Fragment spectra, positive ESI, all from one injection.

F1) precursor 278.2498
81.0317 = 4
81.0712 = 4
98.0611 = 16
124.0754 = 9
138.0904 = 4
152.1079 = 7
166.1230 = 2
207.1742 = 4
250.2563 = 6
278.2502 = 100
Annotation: A weak lead: FA 14:2 amide of pyrrolidine, C18H31NO, [M+H]+. tR 469 s.
Peak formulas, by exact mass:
278.2502 C18H32NO+ (precursor)
207.1742 C14H23O+ (C4H9N lost)
166.1230 C10H16NO+ (C8H16 lost)
152.1079 C9H14NO+ (C9H18 lost)
124.0754 C7H10NO+ (C11H22 lost)
98.0611 C5H8NO+ (C13H24 lost)

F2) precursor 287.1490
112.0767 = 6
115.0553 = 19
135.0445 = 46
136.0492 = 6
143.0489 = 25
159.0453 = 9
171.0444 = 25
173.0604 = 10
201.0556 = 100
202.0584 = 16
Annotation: Ion formula probably C17H20NO3+. What was isolated is the M+1 isotope of that ion. tR 478 s.

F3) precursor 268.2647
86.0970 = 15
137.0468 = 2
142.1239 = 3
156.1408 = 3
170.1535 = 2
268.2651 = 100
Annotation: Likely formula C17H33NO ([M+H]+, ion C17H34NO+). tR 479 s.
Structure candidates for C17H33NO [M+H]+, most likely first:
1-piperidin-1-yldodecan-1-one, CCCCCCCCCCCC(=O)N1CCCCC1, p=49%
none of these, p=51%
Peak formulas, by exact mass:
268.2651 C17H34NO+ (precursor)
170.1535 C10H20NO+ (C7H14 lost)
142.1239 C8H16NO+ (C9H18 lost)
86.0970 C5H12N+ (C12H22O lost)

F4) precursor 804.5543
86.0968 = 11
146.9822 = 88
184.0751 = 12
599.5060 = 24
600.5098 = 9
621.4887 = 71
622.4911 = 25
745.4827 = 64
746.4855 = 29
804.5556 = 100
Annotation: A weak lead: PC 36:4, C44H80NO8P, [M+Na]+. tR 479 s.
Peak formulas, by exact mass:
804.5556 C44H80NNaO8P+ (precursor)
745.4827 C41H71NaO8P+ (C3H9N lost)
184.0751 C12H10NO+
146.9822 C2H5NaO4P+
86.0968 C5H12N+

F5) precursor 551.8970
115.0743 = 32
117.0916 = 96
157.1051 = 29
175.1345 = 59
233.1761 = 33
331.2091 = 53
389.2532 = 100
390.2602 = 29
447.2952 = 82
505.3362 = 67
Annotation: By mass alone: 117.0916 C6H13O2+. tR 481 s.

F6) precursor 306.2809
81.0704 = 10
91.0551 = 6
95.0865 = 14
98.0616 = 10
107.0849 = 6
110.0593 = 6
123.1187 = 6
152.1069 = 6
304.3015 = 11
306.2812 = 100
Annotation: Likely formula C20H35NO ([M+H]+, ion C20H36NO+). tR 484 s.
Peak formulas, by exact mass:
306.2812 C20H36NO+ (precursor)
152.1069 C9H14NO+ (C11H22 lost)
110.0593 C6H8NO+ (C14H28 lost)
107.0849 C8H11+ (C12H25NO lost)
95.0865 C7H11+
91.0551 C7H7+
81.0704 C6H9+

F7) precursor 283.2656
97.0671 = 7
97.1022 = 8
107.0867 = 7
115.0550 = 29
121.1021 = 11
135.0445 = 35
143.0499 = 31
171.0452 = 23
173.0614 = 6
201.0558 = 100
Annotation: Composition C18H35O2+; not identified further. Some main peaks are unassigned, so the spectrum may be mixed. tR 490 s.

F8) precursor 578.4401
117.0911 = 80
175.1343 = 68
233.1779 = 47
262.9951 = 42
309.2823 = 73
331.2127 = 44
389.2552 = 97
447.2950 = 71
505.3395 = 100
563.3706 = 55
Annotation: Unassigned. tR 497 s.

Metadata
Source given for the study: food metagenome
Mass spectrometer: maXis
Preparation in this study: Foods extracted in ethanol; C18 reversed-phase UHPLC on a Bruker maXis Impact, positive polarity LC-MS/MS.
Run details: dose: 1x dilution; method: C18 RP-UHPLC, positive mode, maXis Impact; material: food; extract: ethanol
Data set: FOOD Project - Plate 1
Tags: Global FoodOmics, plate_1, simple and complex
